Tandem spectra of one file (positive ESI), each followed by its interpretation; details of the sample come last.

MsmsSpectrum(spectrumId=1, parentMz=132.1024, mass_to_charge=np.array([85.908, 86.096, 87.106, 90.050, 90.951, 99.030, 108.914, 113.962, 114.961, 132.102]), rel=np.array([4, 89, 8, 6, 3, 3, 3, 4, 3, 100]), assignment=["", "C5H12N+", "", "", "", "", "", "", "", "C6H14NO2+ precursor"])
Annotation: Likely formula C6H13NO2 ([M+H]+, ion C6H14NO2+). Likely class: Carboxylic acids and derivatives. This scan alone may not settle the call. (p = 0.93). Eluted at 577 s.
Possible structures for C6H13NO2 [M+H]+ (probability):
Leucine, CC(C)CC(N)C(=O)O: 0.45
2-(propylamino)propanoic acid, CCCNC(C)C(=O)O: 0.04
2-(propan-2-ylamino)propanoic acid, CC(C)NC(C)C(=O)O: 0.03
other: 0.48

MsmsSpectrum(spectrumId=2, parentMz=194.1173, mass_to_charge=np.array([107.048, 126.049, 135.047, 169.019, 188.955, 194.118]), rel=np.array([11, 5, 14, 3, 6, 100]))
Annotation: The ion is C11H16NO2+. Eluted at 583 s.

MsmsSpectrum(spectrumId=3, parentMz=132.1020, mass_to_charge=np.array([86.096, 87.102, 99.004, 113.964, 114.969, 132.102]), rel=np.array([100, 3, 4, 12, 2, 80]), assignment=["C5H12N+", "", "", "", "", "C6H14NO2+ precursor"])
Annotation: Tentatively Leucine, CC(C)CC(N)C(=O)O or a related isomer (C6H13NO2, [M+H]+). Likely class: Carboxylic acids and derivatives. (p = 0.61). Eluted at 579 s.
Possible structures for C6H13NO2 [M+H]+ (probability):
Leucine, CC(C)CC(N)C(=O)O: 0.61
Isoleucine, CCC(C)C(N)C(=O)O: 0.07
other: 0.32

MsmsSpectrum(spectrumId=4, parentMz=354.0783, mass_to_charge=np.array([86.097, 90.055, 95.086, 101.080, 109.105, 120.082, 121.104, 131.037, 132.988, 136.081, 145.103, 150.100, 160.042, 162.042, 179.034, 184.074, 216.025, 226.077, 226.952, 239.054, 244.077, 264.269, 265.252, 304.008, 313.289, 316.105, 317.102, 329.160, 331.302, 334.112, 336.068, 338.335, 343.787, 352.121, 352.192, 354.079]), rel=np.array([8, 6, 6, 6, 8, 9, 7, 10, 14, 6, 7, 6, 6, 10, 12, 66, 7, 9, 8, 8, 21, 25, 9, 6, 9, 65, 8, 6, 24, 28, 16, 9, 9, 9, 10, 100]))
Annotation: Precursor loses H2O to 336.068. Small ions: 95.086 C7H11+, 90.055 C3H8NO2+, 86.097 C5H12N+. Eluted at 573 s.

MsmsSpectrum(spectrumId=5, parentMz=132.1021, mass_to_charge=np.array([86.096, 115.966, 121.968, 132.102]), rel=np.array([100, 3, 3, 100]), assignment=["C5H12N+", "", "", "C6H14NO2+ precursor"])
Annotation: Tentatively Leucine, CC(C)CC(N)C(=O)O or a related isomer (C6H13NO2, [M+H]+). Likely class: Carboxylic acids and derivatives. (p = 0.63). Eluted at 578 s.
Possible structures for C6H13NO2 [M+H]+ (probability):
Leucine, CC(C)CC(N)C(=O)O: 0.63
Isoleucine, CCC(C)C(N)C(=O)O: 0.06
other: 0.31

MsmsSpectrum(spectrumId=6, parentMz=132.1022, mass_to_charge=np.array([86.096, 132.102]), rel=np.array([79, 100]), assignment=["C5H12N+", "C6H14NO2+ precursor"])
Annotation: Likely formula C6H13NO2 ([M+H]+, ion C6H14NO2+). Likely class: Carboxylic acids and derivatives. (p = 0.88). Eluted at 583 s.
Possible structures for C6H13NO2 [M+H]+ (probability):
2-(ethylamino)butanoic acid, CCNC(CC)C(=O)O: 0.15
Isoleucine, CCC(C)C(N)C(=O)O: 0.06
Leucine, CC(C)CC(N)C(=O)O: 0.06
other: 0.73

MsmsSpectrum(spectrumId=7, parentMz=132.1023, mass_to_charge=np.array([86.076, 86.097, 87.097, 90.053, 90.947, 110.026, 114.965, 115.960, 116.036, 132.103]), rel=np.array([5, 100, 4, 8, 3, 3, 5, 3, 2, 86]), assignment=["", "C5H12N+", "", "C3H8NO2+", "", "", "", "", "", "C6H14NO2+ precursor"])
Annotation: Likely formula C6H13NO2 ([M+H]+, ion C6H14NO2+). Likely class: Carboxylic acids and derivatives. This scan alone may not settle the call. (p = 0.88). Eluted at 574 s.
Possible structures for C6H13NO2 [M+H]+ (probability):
Leucine, CC(C)CC(N)C(=O)O: 0.31
other: 0.69

MsmsSpectrum(spectrumId=8, parentMz=132.1020, mass_to_charge=np.array([86.096, 88.040, 90.057, 96.912, 113.967, 115.960, 120.867, 132.102]), rel=np.array([100, 3, 3, 3, 2, 4, 5, 97]), assignment=["C5H12N+", "", "", "", "", "", "", "C6H14NO2+ precursor"])
Annotation: Tentatively Leucine, CC(C)CC(N)C(=O)O or a related isomer (C6H13NO2, [M+H]+). Likely class: Carboxylic acids and derivatives. (p = 0.51). Eluted at 593 s.
Possible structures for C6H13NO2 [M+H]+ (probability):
Leucine, CC(C)CC(N)C(=O)O: 0.51
Isoleucine, CCC(C)C(N)C(=O)O: 0.07
other: 0.42

MsmsSpectrum(spectrumId=9, parentMz=132.1023, mass_to_charge=np.array([86.007, 86.096, 87.095, 89.980, 97.008, 108.025, 111.025, 121.964, 127.974, 132.101]), rel=np.array([3, 65, 3, 4, 3, 4, 5, 3, 2, 100]), assignment=["", "C5H12N+", "", "", "", "", "", "", "", "C6H14NO2+ precursor"])
Annotation: Likely formula C6H13NO2 ([M+H]+, ion C6H14NO2+). Likely class: Carboxylic acids and derivatives. This scan alone may not settle the call. (p = 0.92). Eluted at 596 s.
Possible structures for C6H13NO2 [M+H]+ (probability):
2-(propylamino)propanoic acid, CCCNC(C)C(=O)O: 0.09
Leucine, CC(C)CC(N)C(=O)O: 0.08
other: 0.83

MsmsSpectrum(spectrumId=10, parentMz=310.1143, mass_to_charge=np.array([80.046, 99.976, 103.038, 111.048, 121.030, 123.046, 129.021, 133.095, 138.055, 150.058, 164.075, 166.050, 167.033, 168.068, 177.026, 178.052, 179.019, 197.044, 212.109, 232.086, 232.103, 248.110, 256.075, 264.053, 265.250, 267.041, 274.092, 275.096, 276.100, 280.099, 280.978, 292.104, 308.098, 308.172, 308.265, 310.114]), rel=np.array([6, 8, 10, 7, 19, 6, 7, 5, 10, 6, 8, 7, 22, 8, 5, 8, 8, 5, 6, 5, 8, 6, 7, 10, 7, 6, 100, 7, 6, 6, 5, 27, 8, 6, 8, 6]), assignment=["", "", "C4H7O3+", "", "", "C7H7O2+", "", "", "C7H8NO2+", "", "", "C8H8NO3+", "C8H7O4+", "", "", "C9H8NO3+", "C5H7O7+", "C9H9O5+", "", "", "", "C10H18NO6+", "", "", "", "", "C11H16NO7+", "", "", "", "", "C11H18NO8+", "", "", "", "C11H20NO9+ precursor"])
Annotation: Tentatively N-acetylneuraminate, CC(=O)NC1C(O)CC(O)(C(=O)O)OC1C(O)C(O)CO or a related isomer (C11H19NO9, [M+H]+). Likely class: Organooxygen compounds. (p = 0.69). Eluted at 590 s.
Possible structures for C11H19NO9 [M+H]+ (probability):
N-acetylneuraminate, CC(=O)NC1C(O)CC(O)(C(=O)O)OC1C(O)C(O)CO: 0.34
CC(=O)NC(C(O)C(O)CO)C1OC(O)(C(=O)O)CC1O: 0.16
Aceneuramic acid, CC(=O)NC(C(O)CC(=O)C(=O)O)C(O)C(O)C(O)CO: 0.13
CC(=O)NC1C(O)CC2(OC1C(O)C(O)CO)OC2(O)O: 0.09
other: 0.28

MsmsSpectrum(spectrumId=11, parentMz=332.0940, mass_to_charge=np.array([134.060, 175.149, 187.055, 194.037, 210.077, 212.972, 215.074, 226.068, 228.089, 234.049, 235.117, 252.137, 255.975, 275.077, 296.082, 309.169, 312.072, 313.139, 314.083, 315.087, 330.172, 332.096]), rel=np.array([6, 4, 5, 4, 4, 4, 3, 5, 7, 4, 6, 5, 6, 6, 6, 8, 5, 4, 42, 9, 4, 100]), assignment=["C8H8NO+", "", "", "", "C10H12NO4+", "", "C6H15O8+", "", "C10H14NO5+", "", "C10H19O6+", "", "", "C11H15O8+", "", "", "", "", "C11H17NNaO8+", "", "", "C11H19NNaO9+ precursor"])
Annotation: Ion formula probably C11H19NNaO9+. (p = 0.63). Eluted at 580 s.
Possible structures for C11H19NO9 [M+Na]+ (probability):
N-acetylneuraminate, CC(=O)NC1C(O)CC(O)(C(=O)O)OC1C(O)C(O)CO: 0.23
other: 0.77

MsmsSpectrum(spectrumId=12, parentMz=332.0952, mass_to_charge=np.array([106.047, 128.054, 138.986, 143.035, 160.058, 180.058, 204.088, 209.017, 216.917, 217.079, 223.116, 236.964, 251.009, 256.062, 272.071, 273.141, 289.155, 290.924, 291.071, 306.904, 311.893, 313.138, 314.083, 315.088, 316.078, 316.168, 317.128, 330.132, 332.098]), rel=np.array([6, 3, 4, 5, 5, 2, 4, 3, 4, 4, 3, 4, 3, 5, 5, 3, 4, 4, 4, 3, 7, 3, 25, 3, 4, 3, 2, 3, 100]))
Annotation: Ion formula probably C11H19NNaO9+. Eluted at 581 s.

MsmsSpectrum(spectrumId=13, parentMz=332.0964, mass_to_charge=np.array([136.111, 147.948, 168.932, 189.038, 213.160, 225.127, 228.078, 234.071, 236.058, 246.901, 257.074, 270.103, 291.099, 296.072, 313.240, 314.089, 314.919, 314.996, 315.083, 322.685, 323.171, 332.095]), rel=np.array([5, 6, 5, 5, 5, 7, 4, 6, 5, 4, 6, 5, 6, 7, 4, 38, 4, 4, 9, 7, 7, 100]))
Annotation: Ion formula probably C11H19NNaO9+. This scan alone may not settle the call. Eluted at 584 s.

MsmsSpectrum(spectrumId=14, parentMz=178.1235, mass_to_charge=np.array([119.050, 143.072, 146.964, 178.123]), rel=np.array([40, 10, 13, 100]), assignment=["C8H7O+", "", "", "C11H16NO+ precursor"])
Annotation: Ion formula probably C11H16NO+. (p = 0.61). Eluted at 596 s.

MsmsSpectrum(spectrumId=15, parentMz=194.1193, mass_to_charge=np.array([135.045, 145.023, 165.068, 172.982, 194.119]), rel=np.array([41, 10, 8, 7, 100]), assignment=["C8H7O2+", "", "", "", "C11H16NO2+ precursor"])
Annotation: The ion is C11H16NO2+. This scan alone may not settle the call. (p = 0.97). Eluted at 574 s.

MsmsSpectrum(spectrumId=16, parentMz=132.1022, mass_to_charge=np.array([86.095, 87.101, 113.939, 113.962, 132.102]), rel=np.array([94, 3, 4, 5, 100]), assignment=["C5H12N+", "", "", "", "C6H14NO2+ precursor"])
Annotation: Tentatively Leucine, CC(C)CC(N)C(=O)O or a related isomer (C6H13NO2, [M+H]+). Likely class: Carboxylic acids and derivatives. (p = 0.61). Eluted at 572 s.
Possible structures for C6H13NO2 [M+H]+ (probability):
Leucine, CC(C)CC(N)C(=O)O: 0.61
Isoleucine, CCC(C)C(N)C(=O)O: 0.07
other: 0.32

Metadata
Species: Mus musculus
MS platform: maXis
Strain: C57Bl/6
Genotype: Cd8a knockout
Method: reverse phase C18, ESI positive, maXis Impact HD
Health: NASH, obesity, HCC,CD8KO, ABX
Treatment: high-fat diet
Extract: ethanol-water (9:1)
Material: feces
Antibiotics: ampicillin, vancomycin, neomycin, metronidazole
Time: 11 months
Data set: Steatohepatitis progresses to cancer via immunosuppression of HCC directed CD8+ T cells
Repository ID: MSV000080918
